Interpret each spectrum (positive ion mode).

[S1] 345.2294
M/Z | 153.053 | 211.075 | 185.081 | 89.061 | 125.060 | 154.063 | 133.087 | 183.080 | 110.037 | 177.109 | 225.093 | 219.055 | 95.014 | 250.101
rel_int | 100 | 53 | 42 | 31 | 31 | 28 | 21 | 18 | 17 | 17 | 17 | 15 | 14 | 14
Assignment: By mass alone: 125.060 C7H9O2+, 89.061 C4H9O2+. Commonly read as 89.061 (polyethylene glycol unit), though other structures fit. No confident formula. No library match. Retention 138 s.

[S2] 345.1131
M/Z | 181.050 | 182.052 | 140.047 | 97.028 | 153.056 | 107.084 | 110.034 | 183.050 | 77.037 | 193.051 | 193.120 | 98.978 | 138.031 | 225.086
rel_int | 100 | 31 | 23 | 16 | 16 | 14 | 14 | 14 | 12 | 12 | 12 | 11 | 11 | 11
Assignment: By mass alone: 110.034 C4H4N3O+. No confident formula. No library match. Retention 166 s.

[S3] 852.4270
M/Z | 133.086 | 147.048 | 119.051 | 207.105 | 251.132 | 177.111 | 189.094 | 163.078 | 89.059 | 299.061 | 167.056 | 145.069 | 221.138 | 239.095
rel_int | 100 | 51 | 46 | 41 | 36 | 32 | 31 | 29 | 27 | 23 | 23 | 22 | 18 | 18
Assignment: By mass alone: 89.059 C4H9O2+. Commonly read as 89.059 (polyethylene glycol unit), though other structures fit. No confident formula. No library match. Retention 509 s.

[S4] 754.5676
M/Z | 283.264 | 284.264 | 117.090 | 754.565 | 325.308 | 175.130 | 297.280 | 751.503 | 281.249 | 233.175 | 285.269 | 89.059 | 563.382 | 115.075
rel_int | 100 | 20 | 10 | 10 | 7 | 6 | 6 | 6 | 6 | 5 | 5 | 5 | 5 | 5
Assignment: Tentative composition C39H80NO12+. Retention 492 s.
Peak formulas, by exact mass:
89.059 C4H9O2+
115.075 C6H11O2+
117.090 C6H13O2+
233.175 C12H25O4+
281.249 C18H33O2+
283.264 C18H35O2+
297.280 C19H37O2+
325.308 C21H41O2+
754.565 precursor

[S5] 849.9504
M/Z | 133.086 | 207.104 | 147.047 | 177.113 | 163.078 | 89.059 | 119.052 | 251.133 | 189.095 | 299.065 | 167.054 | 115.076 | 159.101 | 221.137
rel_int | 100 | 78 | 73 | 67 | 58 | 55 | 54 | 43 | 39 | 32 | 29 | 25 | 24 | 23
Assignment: By mass alone: 115.076 C6H11O2+, 89.059 C4H9O2+. Commonly read as 89.059 (polyethylene glycol unit), though other structures fit. No confident formula. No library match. Retention 510 s.

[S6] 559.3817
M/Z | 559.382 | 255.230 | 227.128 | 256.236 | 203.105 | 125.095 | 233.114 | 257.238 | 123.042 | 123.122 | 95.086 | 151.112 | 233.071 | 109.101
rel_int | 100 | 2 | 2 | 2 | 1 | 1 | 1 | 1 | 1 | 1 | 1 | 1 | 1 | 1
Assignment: Tentative composition C28H56NaO9+. This ion alone may not settle the call. Retention 414 s.

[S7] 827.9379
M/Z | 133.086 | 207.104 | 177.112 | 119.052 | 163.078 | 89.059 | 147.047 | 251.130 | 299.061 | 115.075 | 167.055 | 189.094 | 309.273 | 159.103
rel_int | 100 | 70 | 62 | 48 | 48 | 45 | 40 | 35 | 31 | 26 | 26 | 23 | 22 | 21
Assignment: By mass alone: 89.059 C4H9O2+. Commonly read as 89.059 (polyethylene glycol unit), though other structures fit. No confident formula. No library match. Retention 511 s.

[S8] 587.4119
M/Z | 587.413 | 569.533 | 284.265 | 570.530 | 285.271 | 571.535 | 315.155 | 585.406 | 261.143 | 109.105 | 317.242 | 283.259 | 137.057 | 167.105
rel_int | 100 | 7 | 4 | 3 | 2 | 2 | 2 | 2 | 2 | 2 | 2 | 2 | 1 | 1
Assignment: No confident formula. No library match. Retention 453 s.

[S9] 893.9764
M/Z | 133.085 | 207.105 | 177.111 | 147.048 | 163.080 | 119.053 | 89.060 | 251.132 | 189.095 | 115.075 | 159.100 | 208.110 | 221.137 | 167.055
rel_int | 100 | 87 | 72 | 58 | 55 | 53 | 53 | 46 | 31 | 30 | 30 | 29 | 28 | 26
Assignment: By mass alone: 89.060 C4H9O2+. Commonly read as 89.060 (polyethylene glycol unit), though other structures fit. No confident formula. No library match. Retention 508 s.

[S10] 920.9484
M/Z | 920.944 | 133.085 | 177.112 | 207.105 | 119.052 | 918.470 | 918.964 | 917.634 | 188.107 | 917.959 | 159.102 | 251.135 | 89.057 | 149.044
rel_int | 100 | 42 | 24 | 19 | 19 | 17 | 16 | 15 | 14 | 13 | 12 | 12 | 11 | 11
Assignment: By mass alone: 159.102 C8H15O3+. No confident formula. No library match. Retention 507 s.

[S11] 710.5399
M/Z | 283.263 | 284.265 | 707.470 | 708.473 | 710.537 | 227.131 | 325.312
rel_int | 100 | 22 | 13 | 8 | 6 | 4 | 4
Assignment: Tentative composition C37H76NO11+. Retention 493 s.
Peak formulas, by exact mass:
283.263 C18H35O2+
325.312 C21H41O2+
710.537 precursor

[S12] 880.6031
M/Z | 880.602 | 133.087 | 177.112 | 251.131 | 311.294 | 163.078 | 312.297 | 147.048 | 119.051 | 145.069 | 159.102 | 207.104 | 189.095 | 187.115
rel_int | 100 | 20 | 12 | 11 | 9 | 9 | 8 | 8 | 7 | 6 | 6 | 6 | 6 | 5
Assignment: By mass alone: 159.102 C8H15O3+. No confident formula. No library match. Retention 477 s.

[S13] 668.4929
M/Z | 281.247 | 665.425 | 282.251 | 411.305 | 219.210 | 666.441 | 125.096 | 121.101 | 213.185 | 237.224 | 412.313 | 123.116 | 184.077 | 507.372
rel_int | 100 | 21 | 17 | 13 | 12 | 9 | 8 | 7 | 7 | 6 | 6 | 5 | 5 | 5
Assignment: By mass alone: 123.116 C9H15+, 121.101 C9H13+. No confident formula. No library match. Retention 424 s.

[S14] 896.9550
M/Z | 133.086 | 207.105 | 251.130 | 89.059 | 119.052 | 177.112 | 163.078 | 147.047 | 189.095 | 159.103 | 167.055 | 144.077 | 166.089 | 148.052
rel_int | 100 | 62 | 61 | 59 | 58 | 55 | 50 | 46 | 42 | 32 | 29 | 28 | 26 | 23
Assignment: By mass alone: 89.059 C4H9O2+. Commonly read as 89.059 (polyethylene glycol unit), though other structures fit. No confident formula. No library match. Retention 508 s.

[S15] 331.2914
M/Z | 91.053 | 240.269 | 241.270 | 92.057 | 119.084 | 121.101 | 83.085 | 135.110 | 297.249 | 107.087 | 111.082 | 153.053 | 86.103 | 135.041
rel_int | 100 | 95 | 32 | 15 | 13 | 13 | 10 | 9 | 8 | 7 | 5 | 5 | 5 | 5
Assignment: By mass alone: 121.101 C9H13+, 107.087 C8H11+, 83.085 C6H11+. No confident formula. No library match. Retention 383 s.

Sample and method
Source: Homo sapiens
Instrument: maXis
Preparation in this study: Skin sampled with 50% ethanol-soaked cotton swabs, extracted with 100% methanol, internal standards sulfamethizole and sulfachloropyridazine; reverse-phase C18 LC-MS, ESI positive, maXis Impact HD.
Time: lab visit
Method: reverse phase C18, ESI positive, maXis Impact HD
Side: Left
Treatment: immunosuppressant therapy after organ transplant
Clinical group: transplant recipients, chronic illness
Extract: methanol 100%
Material: face skin swab
Study: ImmunosuppressantStudy Skin mzXML PUBLIC
